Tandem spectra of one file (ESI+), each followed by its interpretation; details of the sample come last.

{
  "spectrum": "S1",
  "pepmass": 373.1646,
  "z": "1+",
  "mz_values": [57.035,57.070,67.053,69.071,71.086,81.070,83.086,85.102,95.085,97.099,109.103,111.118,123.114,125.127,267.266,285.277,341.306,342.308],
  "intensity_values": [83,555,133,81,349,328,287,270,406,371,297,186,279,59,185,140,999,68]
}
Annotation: Low-mass fragments fit 95.085 C7H11+, 85.102 C6H13+, 81.070 C6H9+, 71.086 C5H11+, 57.070 C4H9+. No formula scored well. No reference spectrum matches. It comes off at 1057 s.

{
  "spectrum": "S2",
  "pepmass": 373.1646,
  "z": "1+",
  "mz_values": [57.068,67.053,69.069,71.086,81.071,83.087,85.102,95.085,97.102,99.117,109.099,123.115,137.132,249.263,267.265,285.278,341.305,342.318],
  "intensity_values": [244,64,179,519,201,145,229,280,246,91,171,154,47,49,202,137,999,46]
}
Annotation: Low-mass fragments fit 99.117 C7H15+, 95.085 C7H11+, 85.102 C6H13+, 71.086 C5H11+, 69.069 C5H9+. No formula scored well. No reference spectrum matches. It comes off at 1060 s.

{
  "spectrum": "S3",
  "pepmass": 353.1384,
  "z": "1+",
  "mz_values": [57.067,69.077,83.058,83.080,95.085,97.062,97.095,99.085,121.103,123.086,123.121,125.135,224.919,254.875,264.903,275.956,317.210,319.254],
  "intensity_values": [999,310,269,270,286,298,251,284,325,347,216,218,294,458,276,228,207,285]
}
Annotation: Low-mass fragments fit 95.085 C7H11+. No formula scored well. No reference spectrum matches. It comes off at 1061 s.

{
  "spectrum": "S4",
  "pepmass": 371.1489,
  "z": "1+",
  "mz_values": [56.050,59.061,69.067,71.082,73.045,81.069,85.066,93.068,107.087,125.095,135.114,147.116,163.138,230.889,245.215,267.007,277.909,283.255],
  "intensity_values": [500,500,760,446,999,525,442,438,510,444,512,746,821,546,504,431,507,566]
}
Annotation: Low-mass fragments fit 147.116 C11H15+, 81.069 C6H9+, 59.061 C2H7N2+, 56.050 C3H6N+. No formula scored well. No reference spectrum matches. It comes off at 1063 s.

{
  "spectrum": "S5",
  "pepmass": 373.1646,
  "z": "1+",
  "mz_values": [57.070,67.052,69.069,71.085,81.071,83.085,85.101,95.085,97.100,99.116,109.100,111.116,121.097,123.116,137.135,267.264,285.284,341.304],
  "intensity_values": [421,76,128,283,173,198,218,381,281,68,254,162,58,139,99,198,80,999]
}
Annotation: Low-mass fragments fit 123.116 C9H15+, 121.097 C4H13N2O2+, 111.116 C8H15+, 109.100 C8H13+, 99.116 C7H15+, 97.100 C7H13+, 95.085 C7H11+, 85.101 C6H13+, 83.085 C6H11+, 81.071 C6H9+, 71.085 C5H11+, 69.069 C5H9+, 57.070 C4H9+. No formula scored well. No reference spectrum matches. It comes off at 1064 s.

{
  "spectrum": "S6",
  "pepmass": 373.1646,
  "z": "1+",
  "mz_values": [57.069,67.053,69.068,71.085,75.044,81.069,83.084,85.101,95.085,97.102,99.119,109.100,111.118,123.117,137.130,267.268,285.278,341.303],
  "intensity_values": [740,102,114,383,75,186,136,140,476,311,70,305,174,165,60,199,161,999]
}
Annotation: Low-mass fragments fit 123.117 C9H15+, 109.100 C8H13+, 97.102 C7H13+, 95.085 C7H11+, 85.101 C6H13+, 83.084 C6H11+, 75.044 C3H7O2+, 71.085 C5H11+, 67.053 C5H7+, 57.069 C4H9+. No formula scored well. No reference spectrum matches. It comes off at 1067 s.

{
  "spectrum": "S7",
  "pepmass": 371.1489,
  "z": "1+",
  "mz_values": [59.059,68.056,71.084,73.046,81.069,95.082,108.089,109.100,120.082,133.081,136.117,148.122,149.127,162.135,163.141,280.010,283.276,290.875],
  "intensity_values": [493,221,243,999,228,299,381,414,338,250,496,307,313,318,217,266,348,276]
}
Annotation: Low-mass fragments fit 109.100 C8H13+, 81.069 C6H9+. No formula scored well. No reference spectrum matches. It comes off at 1070 s.

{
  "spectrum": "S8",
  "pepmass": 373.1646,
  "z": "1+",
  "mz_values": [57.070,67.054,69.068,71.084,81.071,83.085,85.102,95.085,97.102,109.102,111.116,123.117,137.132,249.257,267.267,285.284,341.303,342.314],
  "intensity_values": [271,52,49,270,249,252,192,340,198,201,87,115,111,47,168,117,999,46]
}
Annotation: Low-mass fragments fit 137.132 C10H17+, 123.117 C9H15+, 111.116 C8H15+, 109.102 C8H13+, 97.102 C7H13+, 95.085 C7H11+, 83.085 C6H11+, 67.054 C5H7+, 57.070 C4H9+. No formula scored well. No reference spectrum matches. It comes off at 1071 s.

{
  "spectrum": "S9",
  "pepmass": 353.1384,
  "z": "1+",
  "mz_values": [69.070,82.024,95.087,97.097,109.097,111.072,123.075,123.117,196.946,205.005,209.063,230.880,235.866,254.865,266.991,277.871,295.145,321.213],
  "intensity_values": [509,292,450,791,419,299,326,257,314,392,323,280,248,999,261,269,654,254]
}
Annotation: Low-mass fragments fit 123.117 C9H15+, 69.070 C5H9+. No formula scored well. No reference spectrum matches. It comes off at 1072 s.

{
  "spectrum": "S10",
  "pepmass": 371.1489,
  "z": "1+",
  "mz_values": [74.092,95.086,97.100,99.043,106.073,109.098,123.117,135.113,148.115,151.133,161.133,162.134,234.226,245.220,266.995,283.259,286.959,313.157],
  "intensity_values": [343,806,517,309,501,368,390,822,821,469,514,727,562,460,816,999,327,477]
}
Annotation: Low-mass fragments fit 161.133 C12H17+, 123.117 C9H15+, 95.086 C7H11+. No formula scored well. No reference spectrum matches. It comes off at 1073 s.

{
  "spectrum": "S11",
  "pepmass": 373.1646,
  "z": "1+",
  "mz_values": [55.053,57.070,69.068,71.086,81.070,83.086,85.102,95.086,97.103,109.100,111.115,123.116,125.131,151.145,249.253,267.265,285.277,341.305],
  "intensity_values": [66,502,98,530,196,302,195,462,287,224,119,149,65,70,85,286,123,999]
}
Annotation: Low-mass fragments fit 123.116 C9H15+, 109.100 C8H13+, 95.086 C7H11+, 83.086 C6H11+, 81.070 C6H9+, 71.086 C5H11+, 57.070 C4H9+, 55.053 C4H7+. No formula scored well. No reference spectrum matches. It comes off at 1074 s.

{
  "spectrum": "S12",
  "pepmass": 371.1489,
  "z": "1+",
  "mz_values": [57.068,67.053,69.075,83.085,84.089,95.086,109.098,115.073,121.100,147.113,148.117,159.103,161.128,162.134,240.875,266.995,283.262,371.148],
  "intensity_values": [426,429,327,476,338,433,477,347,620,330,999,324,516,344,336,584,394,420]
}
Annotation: Low-mass fragments fit 95.086 C7H11+, 83.085 C6H11+. No formula scored well. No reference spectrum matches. It comes off at 1077 s.

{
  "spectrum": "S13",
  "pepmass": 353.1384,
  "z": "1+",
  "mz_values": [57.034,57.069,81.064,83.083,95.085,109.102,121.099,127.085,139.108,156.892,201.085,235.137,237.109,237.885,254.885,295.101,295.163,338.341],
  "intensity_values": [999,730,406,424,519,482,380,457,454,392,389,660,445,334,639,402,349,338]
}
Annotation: Low-mass fragments fit 95.085 C7H11+, 57.069 C4H9+, 57.034 C3H5O+. No formula scored well. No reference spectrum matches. It comes off at 1079 s.

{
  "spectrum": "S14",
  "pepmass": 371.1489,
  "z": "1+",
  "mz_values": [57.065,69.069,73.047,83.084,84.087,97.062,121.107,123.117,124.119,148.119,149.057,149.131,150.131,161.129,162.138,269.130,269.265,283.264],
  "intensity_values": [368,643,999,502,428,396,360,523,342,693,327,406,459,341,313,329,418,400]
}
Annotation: Low-mass fragments fit 123.117 C9H15+, 69.069 C5H9+. No formula scored well. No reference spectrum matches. It comes off at 1080 s.

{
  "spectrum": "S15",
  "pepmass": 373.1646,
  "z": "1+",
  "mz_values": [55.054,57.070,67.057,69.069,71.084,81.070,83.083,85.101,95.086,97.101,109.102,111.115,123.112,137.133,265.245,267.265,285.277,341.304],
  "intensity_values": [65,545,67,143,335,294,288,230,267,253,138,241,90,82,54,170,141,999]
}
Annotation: Low-mass fragments fit 137.133 C10H17+, 97.101 C7H13+, 95.086 C7H11+, 85.101 C6H13+, 81.070 C6H9+, 69.069 C5H9+, 57.070 C4H9+, 55.054 C4H7+. No formula scored well. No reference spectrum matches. It comes off at 1081 s.

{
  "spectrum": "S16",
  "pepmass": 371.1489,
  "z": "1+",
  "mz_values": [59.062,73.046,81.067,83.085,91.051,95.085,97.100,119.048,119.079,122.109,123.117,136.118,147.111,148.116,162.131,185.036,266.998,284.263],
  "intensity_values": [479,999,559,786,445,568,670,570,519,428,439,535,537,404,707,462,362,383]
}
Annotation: Low-mass fragments fit 123.117 C9H15+, 95.085 C7H11+, 83.085 C6H11+. No formula scored well. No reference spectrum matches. It comes off at 1084 s.

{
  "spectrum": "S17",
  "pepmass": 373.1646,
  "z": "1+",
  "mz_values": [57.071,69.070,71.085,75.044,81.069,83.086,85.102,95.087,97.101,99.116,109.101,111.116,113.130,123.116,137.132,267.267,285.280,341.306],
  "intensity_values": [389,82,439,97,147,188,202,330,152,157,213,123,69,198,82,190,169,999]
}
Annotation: Low-mass fragments fit 137.132 C10H17+, 123.116 C9H15+, 111.116 C8H15+, 109.101 C8H13+, 99.116 C7H15+, 97.101 C7H13+, 83.086 C6H11+, 81.069 C6H9+, 75.044 C3H7O2+, 71.085 C5H11+, 69.070 C5H9+, 57.071 C4H9+. No formula scored well. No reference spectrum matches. It comes off at 1085 s.

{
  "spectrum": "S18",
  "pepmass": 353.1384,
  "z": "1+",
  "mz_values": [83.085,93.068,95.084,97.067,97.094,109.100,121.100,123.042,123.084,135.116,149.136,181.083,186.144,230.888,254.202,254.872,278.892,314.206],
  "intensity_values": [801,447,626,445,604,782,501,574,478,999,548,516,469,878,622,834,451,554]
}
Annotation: Tentative composition C21H21O5+. Some main peaks are unassigned, so the spectrum may be mixed. It comes off at 1086 s.

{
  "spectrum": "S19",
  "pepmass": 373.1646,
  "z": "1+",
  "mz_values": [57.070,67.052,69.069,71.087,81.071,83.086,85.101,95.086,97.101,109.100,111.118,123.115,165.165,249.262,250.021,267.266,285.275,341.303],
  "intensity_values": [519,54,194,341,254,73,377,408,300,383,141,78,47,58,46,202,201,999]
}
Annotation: Low-mass fragments fit 109.100 C8H13+, 97.101 C7H13+, 95.086 C7H11+, 85.101 C6H13+, 69.069 C5H9+, 57.070 C4H9+. No formula scored well. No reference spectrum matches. It comes off at 1088 s.

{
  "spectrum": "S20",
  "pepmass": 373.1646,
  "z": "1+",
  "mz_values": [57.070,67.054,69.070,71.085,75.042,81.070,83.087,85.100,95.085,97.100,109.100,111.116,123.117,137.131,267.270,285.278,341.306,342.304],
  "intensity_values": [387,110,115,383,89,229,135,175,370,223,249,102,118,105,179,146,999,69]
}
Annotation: Low-mass fragments fit 123.117 C9H15+, 111.116 C8H15+, 109.100 C8H13+, 95.085 C7H11+, 81.070 C6H9+, 71.085 C5H11+, 69.070 C5H9+, 67.054 C5H7+, 57.070 C4H9+. No formula scored well. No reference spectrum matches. It comes off at 1092 s.

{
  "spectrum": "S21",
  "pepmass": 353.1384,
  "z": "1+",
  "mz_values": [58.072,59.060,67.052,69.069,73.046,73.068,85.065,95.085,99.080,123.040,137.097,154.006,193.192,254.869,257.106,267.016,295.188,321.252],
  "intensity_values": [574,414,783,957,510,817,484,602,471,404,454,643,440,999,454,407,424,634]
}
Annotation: Tentative composition C21H21O5+. Some main peaks are unassigned, so the spectrum may be mixed. It comes off at 1093 s.

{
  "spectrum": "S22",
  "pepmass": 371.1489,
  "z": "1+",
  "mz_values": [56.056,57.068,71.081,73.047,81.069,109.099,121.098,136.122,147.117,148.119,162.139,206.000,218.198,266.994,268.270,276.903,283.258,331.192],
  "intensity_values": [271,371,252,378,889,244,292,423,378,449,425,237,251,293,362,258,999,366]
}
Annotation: Tentative composition C21H23O6+. This spectrum alone may not be enough to confirm it. Some main peaks are unassigned, so the spectrum may be mixed. It comes off at 1094 s.

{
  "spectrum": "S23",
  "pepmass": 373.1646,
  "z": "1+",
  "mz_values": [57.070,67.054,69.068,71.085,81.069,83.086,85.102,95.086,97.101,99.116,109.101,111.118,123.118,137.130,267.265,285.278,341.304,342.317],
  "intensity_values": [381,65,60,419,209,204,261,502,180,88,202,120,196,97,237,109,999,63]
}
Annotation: Low-mass fragments fit 109.101 C8H13+, 99.116 C7H15+, 97.101 C7H13+, 95.086 C7H11+, 85.102 C6H13+, 83.086 C6H11+, 71.085 C5H11+, 67.054 C5H7+, 57.070 C4H9+. No formula scored well. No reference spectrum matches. It comes off at 1095 s.

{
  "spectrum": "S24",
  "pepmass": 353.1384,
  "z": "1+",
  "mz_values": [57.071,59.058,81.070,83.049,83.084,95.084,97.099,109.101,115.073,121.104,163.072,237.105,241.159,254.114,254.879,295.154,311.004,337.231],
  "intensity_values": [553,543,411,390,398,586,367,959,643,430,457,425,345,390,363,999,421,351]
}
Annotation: Low-mass fragments fit 109.101 C8H13+, 83.049 C5H7O+, 81.070 C6H9+. No formula scored well. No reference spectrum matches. It comes off at 1096 s.

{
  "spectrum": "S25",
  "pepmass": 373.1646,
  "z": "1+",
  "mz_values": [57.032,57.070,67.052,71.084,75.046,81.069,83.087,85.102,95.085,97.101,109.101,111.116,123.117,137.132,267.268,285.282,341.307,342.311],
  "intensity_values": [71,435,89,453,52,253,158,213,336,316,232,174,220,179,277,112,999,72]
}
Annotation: Low-mass fragments fit 137.132 C10H17+, 123.117 C9H15+, 111.116 C8H15+, 109.101 C8H13+, 97.101 C7H13+, 95.085 C7H11+, 57.070 C4H9+. No formula scored well. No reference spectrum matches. It comes off at 1099 s.

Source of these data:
Source: Homo sapiens
Mass spectrometer: 6520 Quadrupole Time-of-Flight LC/MS
Preparation in this study: Curcumin incubated with human liver microsomes in vitro; analysed by LC-QTOF MS on an Agilent 6520.
Study design: In vitro metabolism of curcumin by human liver microsomes, analysed by LC-MS to detect curcumin metabolites.
Treatment: curcumin
Setting: in vitro incubation
Material: human liver microsomes
Dataset: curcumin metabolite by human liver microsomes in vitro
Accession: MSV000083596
